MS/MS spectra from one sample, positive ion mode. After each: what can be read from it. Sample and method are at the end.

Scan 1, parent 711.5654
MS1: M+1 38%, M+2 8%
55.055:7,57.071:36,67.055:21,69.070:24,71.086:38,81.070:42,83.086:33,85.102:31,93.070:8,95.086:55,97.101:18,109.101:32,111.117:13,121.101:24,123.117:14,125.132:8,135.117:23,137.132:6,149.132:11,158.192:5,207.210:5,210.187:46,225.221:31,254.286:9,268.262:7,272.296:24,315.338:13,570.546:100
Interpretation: By mass alone: 149.132 C11H17+, 137.132 C10H17+, 135.117 C10H15+, 125.132 C9H17+, 123.117 C9H15+, 121.101 C9H13+, 111.117 C8H15+, 109.101 C8H13+, 97.101 C7H13+, 95.086 C7H11+, 93.070 C7H9+, 85.102 C6H13+, 83.086 C6H11+, 81.070 C6H9+, 71.086 C5H11+, 69.070 C5H9+, 67.055 C5H7+. Elutes at 722 s. Energy setting: 30.

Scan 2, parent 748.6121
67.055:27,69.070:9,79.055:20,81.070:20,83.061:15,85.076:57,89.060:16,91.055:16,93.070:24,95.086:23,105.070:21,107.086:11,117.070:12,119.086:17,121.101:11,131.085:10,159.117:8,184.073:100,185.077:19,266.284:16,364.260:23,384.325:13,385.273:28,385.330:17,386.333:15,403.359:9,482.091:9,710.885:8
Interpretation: By mass alone: 159.117 C12H15+, 131.085 C10H11+, 121.101 C9H13+, 119.086 C9H11+, 117.070 C9H9+, 107.086 C8H11+, 105.070 C8H9+, 95.086 C7H11+, 93.070 C7H9+, 91.055 C7H7+, 89.060 C4H9O2+, 85.076 C4H9N2+, 83.061 C4H7N2+, 81.070 C6H9+, 79.055 C6H7+. The spectrum may be mixed. Elutes at 720 s. Energy setting: 30.

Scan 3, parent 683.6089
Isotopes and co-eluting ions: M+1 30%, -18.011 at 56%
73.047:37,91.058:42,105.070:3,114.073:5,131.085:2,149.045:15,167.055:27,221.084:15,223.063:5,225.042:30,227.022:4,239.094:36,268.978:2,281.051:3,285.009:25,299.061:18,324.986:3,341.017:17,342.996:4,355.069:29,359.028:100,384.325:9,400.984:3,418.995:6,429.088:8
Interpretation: Likely siloxane background ion. Elutes at 723 s. Energy setting: 30.

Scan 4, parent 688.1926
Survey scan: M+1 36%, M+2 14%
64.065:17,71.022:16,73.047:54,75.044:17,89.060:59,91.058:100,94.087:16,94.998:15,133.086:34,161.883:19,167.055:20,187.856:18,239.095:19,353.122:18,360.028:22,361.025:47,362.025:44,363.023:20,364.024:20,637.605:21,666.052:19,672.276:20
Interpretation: By mass alone: 133.086 C6H13O3+, 89.060 C4H9O2+, 75.044 C3H7O2+. Elutes at 721 s. Energy setting: 30.

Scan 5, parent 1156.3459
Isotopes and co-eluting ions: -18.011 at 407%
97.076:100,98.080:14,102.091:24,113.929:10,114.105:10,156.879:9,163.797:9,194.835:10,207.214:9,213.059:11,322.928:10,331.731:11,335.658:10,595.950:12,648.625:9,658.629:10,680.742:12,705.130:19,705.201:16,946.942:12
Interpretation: By mass alone: 102.091 C5H12NO+, 97.076 C5H9N2+. Elutes at 722 s. Energy setting: 30.

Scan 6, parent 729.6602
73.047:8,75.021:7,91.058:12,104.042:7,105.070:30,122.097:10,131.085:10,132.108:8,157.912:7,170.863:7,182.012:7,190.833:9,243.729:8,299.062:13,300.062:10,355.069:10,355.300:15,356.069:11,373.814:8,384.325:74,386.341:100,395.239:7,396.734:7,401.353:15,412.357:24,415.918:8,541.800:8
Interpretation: By mass alone: 131.085 C10H11+, 122.097 C8H12N+, 105.070 C8H9+. Elutes at 720 s. Energy setting: 30.

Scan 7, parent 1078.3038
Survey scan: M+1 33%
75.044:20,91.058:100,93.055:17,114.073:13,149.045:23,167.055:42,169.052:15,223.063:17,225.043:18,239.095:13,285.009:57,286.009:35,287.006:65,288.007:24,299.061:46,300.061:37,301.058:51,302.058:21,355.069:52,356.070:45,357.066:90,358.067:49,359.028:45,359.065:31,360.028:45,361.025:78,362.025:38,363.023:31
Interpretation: By mass alone: 149.045 C5H9O5+, 93.055 C3H9O3+, 75.044 C3H7O2+. Elutes at 723 s. Energy setting: 30.

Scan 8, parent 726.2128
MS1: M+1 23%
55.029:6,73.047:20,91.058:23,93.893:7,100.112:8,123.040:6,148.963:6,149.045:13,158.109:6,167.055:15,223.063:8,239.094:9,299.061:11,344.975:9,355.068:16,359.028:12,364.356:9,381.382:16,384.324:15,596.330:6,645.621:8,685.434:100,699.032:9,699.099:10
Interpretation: By mass alone: 149.045 C5H9O5+, 100.112 C6H14N+, 55.029 C2H3N2+. Elutes at 721 s. Energy setting: 30.

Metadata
Mass spectrometer: Thermo Q Exactive HF-X Orbitrap
Preparation in this study: Plasma fractionated by FPLC (Superose 6); lipids extracted with MTBE/methanol/water with SPLASH internal standard; reversed-phase C30 LC-MS, Q Exactive HF-X, polarity switching, 200-1400 m/z.
Method: reversed phase C30, polarity switching
Run type: pooled QC
This injection: sample source: Plasma VLDL Fraction; material: Blood (plasma); sec fraction: QC Pool
Dataset: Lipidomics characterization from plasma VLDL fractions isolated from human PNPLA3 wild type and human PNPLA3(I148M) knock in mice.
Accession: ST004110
